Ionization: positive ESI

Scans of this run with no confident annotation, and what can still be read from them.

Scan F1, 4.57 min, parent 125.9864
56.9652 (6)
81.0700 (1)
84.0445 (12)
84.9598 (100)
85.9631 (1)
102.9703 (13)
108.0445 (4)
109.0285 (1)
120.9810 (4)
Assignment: Reads as calcium adduct ion (CaC3H4NO2+). Confidence 0.65.

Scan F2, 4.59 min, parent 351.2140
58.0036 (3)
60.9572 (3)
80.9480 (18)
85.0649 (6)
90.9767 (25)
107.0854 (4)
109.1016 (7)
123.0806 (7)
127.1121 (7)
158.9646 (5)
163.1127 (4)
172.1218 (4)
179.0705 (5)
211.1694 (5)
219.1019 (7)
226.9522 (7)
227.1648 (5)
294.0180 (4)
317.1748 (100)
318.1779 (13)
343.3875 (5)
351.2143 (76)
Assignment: Composition C18H32NaO5+; not identified further. This ion alone may not settle the call.

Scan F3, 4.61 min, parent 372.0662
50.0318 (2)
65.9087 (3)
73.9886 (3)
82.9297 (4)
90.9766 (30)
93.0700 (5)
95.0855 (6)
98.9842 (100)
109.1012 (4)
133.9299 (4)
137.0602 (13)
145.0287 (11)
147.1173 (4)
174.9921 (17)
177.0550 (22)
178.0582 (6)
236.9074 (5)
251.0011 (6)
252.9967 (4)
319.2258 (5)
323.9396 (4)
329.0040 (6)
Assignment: Reads as inorganic or metal-containing ion. This scan alone may not settle the call. Confidence 0.78.

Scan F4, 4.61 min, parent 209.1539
57.0704 (8) [C4H9+]
80.9480 (6)
83.0857 (5) [C6H11+]
84.9598 (8)
85.1013 (4) [C6H13+]
95.0855 (10) [C7H11+]
99.0441 (8) [C5H7O2+]
105.0336 (37) [C7H5O+]
107.0855 (8) [C8H11+]
109.1013 (10) [C8H13+]
121.1015 (5) [C9H13+ (C4H8O2 lost)]
123.0807 (5) [C8H11O+ (C5H10O lost)]
125.0963 (10) [C8H13O+ (C5H8O lost)]
133.1015 (6) [C10H13+ (C3H8O2 lost)]
135.1170 (7) [C10H15+ (C3H6O2 lost)]
146.0301 (11)
149.0598 (61)
151.0392 (5)
151.1120 (5) [C10H15O+ (C3H6O lost)]
153.0912 (5) [C9H13O2+ (C4H8 lost)]
153.1275 (11) [C10H17O+ (C3H4O lost)]
209.1538 (100) [C13H21O2+ (precursor)]
Assignment: Best ion formula, uncertain: C13H21O2+. Confidence 0.67.

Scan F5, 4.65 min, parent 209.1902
57.0703 (17) [C4H9+]
59.0496 (9) [C3H7O+]
69.0703 (10) [C5H9+]
80.9482 (11)
83.0856 (17) [C6H11+]
84.9597 (22)
85.1014 (14) [C6H13+]
95.0855 (31) [C7H11+]
99.0441 (8)
105.0336 (47)
107.0856 (17) [C8H11+]
109.1014 (20) [C8H13+]
111.0808 (9) [C7H11O+ (C7H14 lost)]
121.1015 (12) [C9H13+ (C5H12O lost)]
123.0807 (9) [C8H11O+ (C6H14 lost)]
125.0963 (30) [C8H13O+ (C6H12 lost)]
135.1171 (32) [C10H15+ (C4H10O lost)]
146.0300 (23)
149.0598 (100)
153.1274 (47) [C10H17O+ (C4H8 lost)]
167.1434 (11) [C11H19O+ (C3H6 lost)]
209.1902 (75) [C14H25O+ (precursor)]
Assignment: Composition C14H25O+; not identified further. Confidence 1.00.
Structure candidates for C14H26O2 [M+H-H2O]+, most likely first: 0.30 2,4,7,9-Tetramethyl-5-decyne-4,7-diol, CC(C)CC(C)(O)C#CC(C)(O)CC(C)C; 0.70 not listed

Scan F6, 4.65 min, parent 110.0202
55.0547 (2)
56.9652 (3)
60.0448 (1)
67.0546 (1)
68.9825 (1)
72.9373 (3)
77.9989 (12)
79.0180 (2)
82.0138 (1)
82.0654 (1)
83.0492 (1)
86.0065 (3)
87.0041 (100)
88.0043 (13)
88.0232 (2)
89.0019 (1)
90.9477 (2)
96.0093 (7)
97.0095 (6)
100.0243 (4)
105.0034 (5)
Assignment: Reads as magnesium adduct ion (MgC2H4N3O+). Confidence 0.91.

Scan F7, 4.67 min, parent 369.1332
117.0336 (3)
136.0522 (3)
137.0600 (4) [C8H9O2+]
145.0286 (33) [C9H5O2+]
146.0317 (3)
151.0390 (6) [C8H7O3+]
151.0755 (13) [C9H11O2+ from *C=Cc1ccc(O)c(OC)c1]
161.0597 (22) [C10H9O2+]
162.0627 (2)
175.0755 (13) [C11H11O2+]
177.0548 (100) [C10H9O3+ feruloyl acylium]
178.0581 (13)
213.0550 (3)
219.0652 (5) [C12H11O4+ from *C(=O)CC(=O)C=Cc1ccc(O)c(OC)c1]
225.0910 (3)
245.0808 (7) [C14H13O4+ from *C=CC(=O)CC(=O)C=Cc1ccc(O)c(OC)c1]
253.0859 (15) [C16H13O3+]
254.0894 (2)
259.0964 (2)
285.1120 (34) [C17H17O4+ (C4H4O2 lost)]
286.1154 (6)
369.1334 (3) [C21H21O6+ (precursor)]
Assignment: Likely curcumin, COc1cc(C=CC(=O)CC(=O)C=Cc2ccc(O)c(OC)c2)ccc1O (C21H20O6, [M+H]+). Confidence 0.87.
Structure candidates for C21H20O6 [M+H]+, most likely first: 0.87 curcumin, COc1cc(C=CC(=O)CC(=O)C=Cc2ccc(O)c(OC)c2)ccc1O; 0.13 not listed

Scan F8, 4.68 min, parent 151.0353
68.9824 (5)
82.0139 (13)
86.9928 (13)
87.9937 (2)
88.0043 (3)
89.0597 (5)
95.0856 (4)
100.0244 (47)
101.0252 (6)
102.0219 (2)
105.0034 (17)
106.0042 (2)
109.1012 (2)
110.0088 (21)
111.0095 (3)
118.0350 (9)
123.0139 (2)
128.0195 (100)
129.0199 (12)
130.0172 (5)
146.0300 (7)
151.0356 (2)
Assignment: Reads as magnesium adduct ion (MgC5H7N2O2+). Confidence 0.79.
